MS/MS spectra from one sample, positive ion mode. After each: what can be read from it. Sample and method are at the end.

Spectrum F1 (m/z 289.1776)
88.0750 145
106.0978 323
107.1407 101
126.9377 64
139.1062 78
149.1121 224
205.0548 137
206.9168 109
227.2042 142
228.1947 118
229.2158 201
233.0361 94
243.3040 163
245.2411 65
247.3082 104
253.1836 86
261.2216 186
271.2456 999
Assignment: Small ions: 106.0978 C3H12N3O+, 88.0750 C4H10NO+. tR 518 s.

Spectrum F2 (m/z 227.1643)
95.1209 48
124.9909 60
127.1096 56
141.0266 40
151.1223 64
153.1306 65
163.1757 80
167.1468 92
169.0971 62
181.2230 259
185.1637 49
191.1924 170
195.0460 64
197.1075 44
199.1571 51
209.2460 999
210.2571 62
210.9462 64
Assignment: Ion formula probably C13H23O3+. This scan alone may not settle the call. Some main peaks are unassigned, so the spectrum may be mixed. tR 633 s.

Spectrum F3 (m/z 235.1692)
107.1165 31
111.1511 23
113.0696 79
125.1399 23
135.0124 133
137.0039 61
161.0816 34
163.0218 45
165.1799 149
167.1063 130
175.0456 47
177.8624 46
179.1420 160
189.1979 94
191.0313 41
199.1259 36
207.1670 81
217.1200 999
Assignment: Ion formula probably C15H23O2+. This scan alone may not settle the call. Some main peaks are unassigned, so the spectrum may be mixed. tR 619 s.

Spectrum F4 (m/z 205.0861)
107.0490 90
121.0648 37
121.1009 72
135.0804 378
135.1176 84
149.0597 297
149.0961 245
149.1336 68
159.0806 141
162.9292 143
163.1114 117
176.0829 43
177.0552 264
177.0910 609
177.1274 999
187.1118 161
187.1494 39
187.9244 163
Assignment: Ion formula probably C12H13O3+. Confidence 0.71. tR 546 s.
Fragment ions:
  107.0490 C7H7O+ loss of C5H6O2
  121.1009 C9H13+ loss of C3O3
  135.0804 C9H11O+ loss of C3H2O2
  149.0597 C9H9O2+ loss of C3H4O
  149.0961 C10H13O+ loss of C2O2
  159.0806 C11H11O+ loss of CH2O2
  177.0552 C10H9O3+ loss of C2H4
  177.0910 C11H13O2+ loss of CO

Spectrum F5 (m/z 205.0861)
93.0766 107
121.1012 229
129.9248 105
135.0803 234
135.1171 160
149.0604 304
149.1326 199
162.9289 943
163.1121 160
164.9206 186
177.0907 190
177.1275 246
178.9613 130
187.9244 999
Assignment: Ion formula probably C12H13O3+. The call may need more than this one scan. tR 676 s.

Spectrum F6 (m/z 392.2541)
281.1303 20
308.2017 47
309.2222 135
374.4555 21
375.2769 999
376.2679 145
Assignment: Ion formula C21H34N3O4+; adduct and structure open. This scan alone may not settle the call. Some main peaks are unassigned, so the spectrum may be mixed. tR 618 s.

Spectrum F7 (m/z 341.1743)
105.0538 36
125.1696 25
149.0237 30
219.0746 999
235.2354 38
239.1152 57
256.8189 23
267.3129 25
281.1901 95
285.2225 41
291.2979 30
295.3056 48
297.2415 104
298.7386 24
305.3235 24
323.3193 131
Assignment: Ion formula probably C21H25O4+. Some main peaks are unassigned, so the spectrum may be mixed. tR 661 s.

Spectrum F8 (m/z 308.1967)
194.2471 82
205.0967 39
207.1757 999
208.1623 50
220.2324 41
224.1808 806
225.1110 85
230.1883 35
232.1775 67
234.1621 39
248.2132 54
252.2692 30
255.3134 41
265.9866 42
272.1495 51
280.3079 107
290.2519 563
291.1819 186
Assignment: Ion formula C16H26N3O3+; adduct and structure open. This scan alone may not settle the call. Some main peaks are unassigned, so the spectrum may be mixed. tR 624 s.

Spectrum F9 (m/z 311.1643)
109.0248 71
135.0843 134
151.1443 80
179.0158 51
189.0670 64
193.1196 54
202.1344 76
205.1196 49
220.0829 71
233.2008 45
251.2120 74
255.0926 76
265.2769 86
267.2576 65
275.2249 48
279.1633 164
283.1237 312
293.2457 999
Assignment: Ion formula C20H23O3+; adduct and structure open. This scan alone may not settle the call. Some main peaks are unassigned, so the spectrum may be mixed. tR 650 s.

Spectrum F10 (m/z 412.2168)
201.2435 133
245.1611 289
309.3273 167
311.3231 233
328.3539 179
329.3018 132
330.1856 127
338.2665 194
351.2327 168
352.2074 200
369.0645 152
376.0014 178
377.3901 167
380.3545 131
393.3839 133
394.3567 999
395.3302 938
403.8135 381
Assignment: Not annotated. tR 511 s.

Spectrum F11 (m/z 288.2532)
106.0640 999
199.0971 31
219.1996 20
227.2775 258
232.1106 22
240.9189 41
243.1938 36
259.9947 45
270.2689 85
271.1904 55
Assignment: Ion formula probably C16H34NO3+. tR 541 s.

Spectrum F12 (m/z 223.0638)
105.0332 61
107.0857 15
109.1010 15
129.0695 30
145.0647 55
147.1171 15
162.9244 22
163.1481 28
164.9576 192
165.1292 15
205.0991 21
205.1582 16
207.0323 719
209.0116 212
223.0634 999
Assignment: Likely siloxane background ion. Confidence 0.95. tR 600 s.

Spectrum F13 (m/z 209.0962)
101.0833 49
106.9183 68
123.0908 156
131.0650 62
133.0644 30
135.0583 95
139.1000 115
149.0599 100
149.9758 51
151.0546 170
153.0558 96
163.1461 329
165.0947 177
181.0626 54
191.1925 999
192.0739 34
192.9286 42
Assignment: Ion formula probably C15H13O+. This scan alone may not settle the call. Some main peaks are unassigned, so the spectrum may be mixed. tR 631 s.

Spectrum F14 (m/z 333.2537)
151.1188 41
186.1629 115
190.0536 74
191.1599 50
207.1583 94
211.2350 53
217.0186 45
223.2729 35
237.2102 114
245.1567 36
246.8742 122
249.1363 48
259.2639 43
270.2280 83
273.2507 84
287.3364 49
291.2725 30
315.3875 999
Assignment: Ion formula probably C20H33N2O2+. This scan alone may not settle the call. Some main peaks are unassigned, so the spectrum may be mixed. tR 632 s.

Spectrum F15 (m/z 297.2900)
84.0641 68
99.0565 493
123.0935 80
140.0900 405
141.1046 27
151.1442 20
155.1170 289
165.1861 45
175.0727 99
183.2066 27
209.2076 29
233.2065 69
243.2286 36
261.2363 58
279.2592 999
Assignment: Ion formula C18H37N2O+; adduct and structure open. This scan alone may not settle the call. Some main peaks are unassigned, so the spectrum may be mixed. tR 603 s.

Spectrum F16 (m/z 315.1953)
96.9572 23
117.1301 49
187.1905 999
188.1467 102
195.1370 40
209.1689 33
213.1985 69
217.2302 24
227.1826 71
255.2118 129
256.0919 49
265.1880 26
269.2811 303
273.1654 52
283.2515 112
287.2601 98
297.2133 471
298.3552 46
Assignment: Ion formula probably C20H27O3+. This scan alone may not settle the call. Some main peaks are unassigned, so the spectrum may be mixed. tR 585 s.

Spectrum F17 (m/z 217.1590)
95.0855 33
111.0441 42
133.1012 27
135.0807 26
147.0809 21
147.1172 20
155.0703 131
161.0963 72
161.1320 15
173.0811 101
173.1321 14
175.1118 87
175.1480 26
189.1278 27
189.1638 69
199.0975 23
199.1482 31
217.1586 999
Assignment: Ion formula C15H21O+; adduct and structure open. Confidence 0.97. tR 699 s.
Fragment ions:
  95.0855 C7H11+
  133.1012 C10H13+ loss of C5H8O
  135.0807 C9H11O+ loss of C6H10
  147.0809 C10H11O+ loss of C5H10
  147.1172 C11H15+ loss of C4H6O
  161.0963 C11H13O+ loss of C4H8
  161.1320 C12H17+ loss of C3H4O
  173.1321 C13H17+ loss of C2H4O
  175.1118 C12H15O+ loss of C3H6
  175.1480 C13H19+ loss of C2H2O
  189.1278 C13H17O+ loss of C2H4
  189.1638 C14H21+ loss of CO
  199.1482 C15H19+ loss of H2O
  217.1586 precursor

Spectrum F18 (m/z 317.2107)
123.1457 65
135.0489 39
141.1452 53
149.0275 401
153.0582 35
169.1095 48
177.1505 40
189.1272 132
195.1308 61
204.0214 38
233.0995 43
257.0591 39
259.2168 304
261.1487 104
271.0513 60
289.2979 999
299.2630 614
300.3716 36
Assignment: Ion formula probably C20H29O3+. Some main peaks are unassigned, so the spectrum may be mixed. tR 687 s.

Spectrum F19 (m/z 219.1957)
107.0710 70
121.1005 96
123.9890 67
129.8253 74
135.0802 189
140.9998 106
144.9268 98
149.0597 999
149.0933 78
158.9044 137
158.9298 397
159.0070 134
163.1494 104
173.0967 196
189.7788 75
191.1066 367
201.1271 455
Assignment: Unknown. tR 654 s.

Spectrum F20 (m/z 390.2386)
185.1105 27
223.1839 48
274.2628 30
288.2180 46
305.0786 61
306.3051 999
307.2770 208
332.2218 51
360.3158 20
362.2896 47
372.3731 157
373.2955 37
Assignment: Ion formula probably C21H32N3O4+. This scan alone may not settle the call. Some main peaks are unassigned, so the spectrum may be mixed. tR 615 s.

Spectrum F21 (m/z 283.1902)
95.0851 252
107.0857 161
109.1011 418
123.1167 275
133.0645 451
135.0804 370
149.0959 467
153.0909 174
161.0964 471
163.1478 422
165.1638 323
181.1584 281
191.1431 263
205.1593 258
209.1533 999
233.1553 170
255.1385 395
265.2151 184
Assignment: Ion formula probably C16H27O4+. Another ion of the same compound would help confirm this. Confidence 0.56. tR 640 s.
Fragment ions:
  95.0851 C7H11+
  107.0857 C8H11+
  109.1011 C8H13+
  123.1167 C9H15+
  133.0645 C9H9O+
  135.0804 C9H11O+
  149.0959 C10H13O+
  153.0909 C9H13O2+
  163.1478 C12H19+
  165.1638 C12H21+
  181.1584 C12H21O+
  191.1431 C13H19O+ loss of C3H8O3
  205.1593 C14H21O+ loss of C2H6O3
  209.1533 C13H21O2+ loss of C3H6O2

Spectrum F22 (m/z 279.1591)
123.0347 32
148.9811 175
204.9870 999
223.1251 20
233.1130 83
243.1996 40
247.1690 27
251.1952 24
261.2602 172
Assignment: Ion formula C16H23O4+; adduct and structure open. This scan alone may not settle the call. Some main peaks are unassigned, so the spectrum may be mixed. tR 538 s.

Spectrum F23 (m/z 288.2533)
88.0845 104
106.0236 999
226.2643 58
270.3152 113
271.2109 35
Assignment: Ion formula probably C16H34NO3+. Some main peaks are unassigned, so the spectrum may be mixed. tR 605 s.

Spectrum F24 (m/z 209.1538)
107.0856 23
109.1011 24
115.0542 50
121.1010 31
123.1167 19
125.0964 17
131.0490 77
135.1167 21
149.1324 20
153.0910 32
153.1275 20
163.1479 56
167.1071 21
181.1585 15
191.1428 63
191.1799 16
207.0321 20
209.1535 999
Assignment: Likely formula C13H20O2 ([M+H]+, ion C13H21O2+). Confidence 0.75. tR 568 s.
Fragment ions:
  107.0856 C8H11+
  109.1011 C8H13+
  121.1010 C9H13+ loss of C4H8O2
  123.1167 C9H15+ loss of C4H6O2
  125.0964 C8H13O+ loss of C5H8O
  135.1167 C10H15+ loss of C3H6O2
  149.1324 C11H17+ loss of C2H4O2
  153.0910 C9H13O2+ loss of C4H8
  153.1275 C10H17O+ loss of C3H4O
  163.1479 C12H19+ loss of CH2O2
  167.1071 C10H15O2+ loss of C3H6
  181.1585 C12H21O+ loss of CO
  191.1428 C13H19O+ loss of H2O
  209.1535 precursor

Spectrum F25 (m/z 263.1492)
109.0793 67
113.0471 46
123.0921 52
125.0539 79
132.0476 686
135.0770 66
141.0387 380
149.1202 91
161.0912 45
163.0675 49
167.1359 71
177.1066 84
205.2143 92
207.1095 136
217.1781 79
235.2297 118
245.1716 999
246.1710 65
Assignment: Ion formula probably C12H23O6+. Another ion of the same compound would help confirm this. Some main peaks are unassigned, so the spectrum may be mixed. tR 576 s.

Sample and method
Organism: Homo sapiens
MS platform: LTQ Orbitrap Velos
Time: 12 h
Method: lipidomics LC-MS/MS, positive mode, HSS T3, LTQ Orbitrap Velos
Treatment: mock infection (no virus)
Material: primary lung fibroblasts
Study: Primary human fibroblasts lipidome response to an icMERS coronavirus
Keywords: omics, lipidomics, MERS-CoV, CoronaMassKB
